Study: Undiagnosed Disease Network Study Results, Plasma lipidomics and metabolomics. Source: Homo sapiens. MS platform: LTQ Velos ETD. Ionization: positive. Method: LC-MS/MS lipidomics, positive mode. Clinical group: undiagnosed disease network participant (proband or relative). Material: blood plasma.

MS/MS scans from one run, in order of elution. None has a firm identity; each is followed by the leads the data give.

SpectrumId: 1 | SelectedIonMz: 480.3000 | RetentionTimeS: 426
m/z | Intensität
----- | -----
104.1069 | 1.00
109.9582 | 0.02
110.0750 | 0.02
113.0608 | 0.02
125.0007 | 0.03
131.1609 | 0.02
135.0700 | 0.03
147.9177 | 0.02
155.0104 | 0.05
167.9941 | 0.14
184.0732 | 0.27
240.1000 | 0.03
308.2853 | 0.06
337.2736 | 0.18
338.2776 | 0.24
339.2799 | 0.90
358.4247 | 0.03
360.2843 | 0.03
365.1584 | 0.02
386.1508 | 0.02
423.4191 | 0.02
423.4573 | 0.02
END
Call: Tentative composition C23H45NO7P+. The selected precursor is its M+2 isotope peak.

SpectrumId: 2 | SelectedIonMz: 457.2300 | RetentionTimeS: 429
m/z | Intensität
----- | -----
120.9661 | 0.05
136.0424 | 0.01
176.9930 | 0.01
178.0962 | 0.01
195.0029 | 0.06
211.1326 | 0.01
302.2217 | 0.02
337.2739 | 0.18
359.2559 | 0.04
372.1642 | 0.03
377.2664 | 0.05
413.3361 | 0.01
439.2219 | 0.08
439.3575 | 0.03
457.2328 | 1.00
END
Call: Composition C21H39NaO7P+; not identified further.

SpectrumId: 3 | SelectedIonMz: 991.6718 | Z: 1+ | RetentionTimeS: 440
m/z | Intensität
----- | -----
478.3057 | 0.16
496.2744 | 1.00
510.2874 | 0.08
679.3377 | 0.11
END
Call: Tentative composition C48H101N2O14P2+. A better scan would help confirm this.
Annotated peaks: 478.3057 = C20H50NO7P2+

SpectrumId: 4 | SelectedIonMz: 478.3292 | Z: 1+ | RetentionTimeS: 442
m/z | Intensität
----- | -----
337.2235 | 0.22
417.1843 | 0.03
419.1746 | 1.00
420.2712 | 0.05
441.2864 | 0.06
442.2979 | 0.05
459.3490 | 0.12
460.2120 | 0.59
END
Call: Composition C24H49NO6P+; not identified further. A better scan would help confirm this. Some main peaks are unassigned, so the spectrum may be mixed.

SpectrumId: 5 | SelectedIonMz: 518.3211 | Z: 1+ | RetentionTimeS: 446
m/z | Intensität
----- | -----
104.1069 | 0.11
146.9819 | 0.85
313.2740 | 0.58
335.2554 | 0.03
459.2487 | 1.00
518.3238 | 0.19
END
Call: A weak lead: LPC 16:0, C24H50NO7P, [M+Na]+.
Annotated peaks: 104.1069 = C5H14NO+ | 146.9819 = C2H5NaO4P+ | 313.2740 = C19H37O3+ | 459.2487 = C21H41NaO7P+ (C3H9N lost) | 518.3238 = precursor

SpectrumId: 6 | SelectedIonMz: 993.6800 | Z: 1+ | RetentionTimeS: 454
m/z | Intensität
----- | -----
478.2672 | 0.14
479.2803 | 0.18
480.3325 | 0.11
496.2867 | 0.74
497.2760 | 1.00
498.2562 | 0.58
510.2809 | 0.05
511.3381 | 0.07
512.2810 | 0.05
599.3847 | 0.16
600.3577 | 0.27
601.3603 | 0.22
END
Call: Tentative composition C48H101N2O14P2+. The selected precursor is its M+2 isotope peak.

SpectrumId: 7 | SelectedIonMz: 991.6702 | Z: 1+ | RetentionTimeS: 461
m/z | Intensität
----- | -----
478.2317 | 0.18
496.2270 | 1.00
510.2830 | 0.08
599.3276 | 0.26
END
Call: Composition C48H101N2O14P2+; not identified further. A better scan would help confirm this.

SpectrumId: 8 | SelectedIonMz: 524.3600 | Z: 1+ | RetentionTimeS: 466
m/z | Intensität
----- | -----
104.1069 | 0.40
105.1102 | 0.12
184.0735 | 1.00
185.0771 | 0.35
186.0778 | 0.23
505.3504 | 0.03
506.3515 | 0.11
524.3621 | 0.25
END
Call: Tentative composition C26H53NO7P+. The selected precursor is its M+2 isotope peak.
